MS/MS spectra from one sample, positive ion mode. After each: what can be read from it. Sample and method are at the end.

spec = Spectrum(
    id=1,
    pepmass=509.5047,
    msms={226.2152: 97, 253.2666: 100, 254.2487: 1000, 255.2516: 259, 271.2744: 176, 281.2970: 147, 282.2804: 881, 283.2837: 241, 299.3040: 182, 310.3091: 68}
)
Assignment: The ion is C32H65N2O2+. This scan alone may not settle the call. Elutes at 669 s.

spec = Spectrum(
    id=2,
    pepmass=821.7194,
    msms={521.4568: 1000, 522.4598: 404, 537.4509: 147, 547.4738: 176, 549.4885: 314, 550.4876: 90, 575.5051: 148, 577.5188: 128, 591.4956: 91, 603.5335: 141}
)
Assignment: Best ion formula, uncertain: C51H97O7+. Elutes at 667 s.
Peak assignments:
- 521.4568 C33H61O4+
- 537.4509 C33H61O5+
- 547.4738 C35H63O4+
- 549.4885 C35H65O4+
- 575.5051 C37H67O4+
- 577.5188 C37H69O4+
- 591.4956 C37H67O5+
- 603.5335 C39H71O4+

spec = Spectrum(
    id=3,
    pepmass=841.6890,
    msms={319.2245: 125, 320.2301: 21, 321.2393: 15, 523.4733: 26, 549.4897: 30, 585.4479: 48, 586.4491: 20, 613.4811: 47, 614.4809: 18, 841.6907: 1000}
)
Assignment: Best ion formula, uncertain: C53H93O7+. This scan alone may not settle the call. Elutes at 706 s.
Peak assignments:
- 319.2245 C20H31O3+
- 523.4733 C33H63O4+
- 549.4897 C35H65O4+
- 585.4479 C37H61O5+
- 613.4811 C39H65O5+
- 841.6907 C53H93O7+ (precursor)

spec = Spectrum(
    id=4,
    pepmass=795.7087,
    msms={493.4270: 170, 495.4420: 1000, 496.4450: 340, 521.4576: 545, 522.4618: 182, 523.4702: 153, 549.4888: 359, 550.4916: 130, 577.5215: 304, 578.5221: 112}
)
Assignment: Best ion formula, uncertain: C49H95O7+. Elutes at 659 s.
Peak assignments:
- 495.4420 C31H59O4+
- 521.4576 C33H61O4+
- 523.4702 C33H63O4+
- 549.4888 C35H65O4+

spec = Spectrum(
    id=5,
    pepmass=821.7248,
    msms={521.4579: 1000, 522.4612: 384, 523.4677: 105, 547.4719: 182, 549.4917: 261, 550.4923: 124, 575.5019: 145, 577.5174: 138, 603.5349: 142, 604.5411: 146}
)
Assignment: Best ion formula, uncertain: C51H97O7+. Elutes at 669 s.
Peak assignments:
- 521.4579 C33H61O4+
- 547.4719 C35H63O4+
- 575.5019 C37H67O4+
- 577.5174 C37H69O4+
- 603.5349 C39H71O4+
- 604.5411 C39H72O4+•

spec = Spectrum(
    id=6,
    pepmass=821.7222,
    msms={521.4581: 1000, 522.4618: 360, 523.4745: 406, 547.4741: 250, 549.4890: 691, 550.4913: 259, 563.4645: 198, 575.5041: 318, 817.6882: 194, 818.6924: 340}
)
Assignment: Best ion formula, uncertain: C51H97O7+. Elutes at 700 s.
Peak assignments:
- 521.4581 C33H61O4+
- 547.4741 C35H63O4+
- 549.4890 C35H65O4+
- 563.4645 C35H63O5+
- 575.5041 C37H67O4+

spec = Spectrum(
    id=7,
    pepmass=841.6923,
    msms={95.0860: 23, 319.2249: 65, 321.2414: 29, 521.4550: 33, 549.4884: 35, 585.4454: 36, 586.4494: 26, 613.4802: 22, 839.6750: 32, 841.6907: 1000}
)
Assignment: Best ion formula, uncertain: C53H93O7+. Elutes at 695 s.
Peak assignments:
- 95.0860 C7H11+
- 319.2249 C20H31O3+
- 321.2414 C20H33O3+
- 521.4550 C33H61O4+
- 549.4884 C35H65O4+
- 613.4802 C39H65O5+
- 841.6907 C53H93O7+ (precursor)
Ranked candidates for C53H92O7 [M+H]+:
- 10% CCCCCCCCCCCCCCCC(=O)OCC(COC(=O)CCCCCCCCCCCCCCC)OC(=O)C(C)=CCCCCCCCOCc1ccccc1
- 90% other

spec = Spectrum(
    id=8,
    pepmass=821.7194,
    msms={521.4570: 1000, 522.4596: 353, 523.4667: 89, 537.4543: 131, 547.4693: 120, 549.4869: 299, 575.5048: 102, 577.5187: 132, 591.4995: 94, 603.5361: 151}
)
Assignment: Best ion formula, uncertain: C51H97O7+. Elutes at 662 s.
Peak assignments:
- 521.4570 C33H61O4+
- 547.4693 C35H63O4+
- 549.4869 C35H65O4+
- 575.5048 C37H67O4+
- 577.5187 C37H69O4+
- 591.4995 C37H67O5+
- 603.5361 C39H71O4+

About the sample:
Source given for the study: food metagenome
Mass spectrometer: maXis
Study design: Untargeted LC-MS/MS metabolomics of non-fermented liquid foods and beverages such as sauces, juices, milks and sodas, from the Global FoodOmics project. Samples are ethanol extracts of diverse food items, with blanks and a standard mix as controls.
Method: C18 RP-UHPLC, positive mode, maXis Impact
Extract: ethanol
Study: GFOP - Food - Plate8 normalLQ
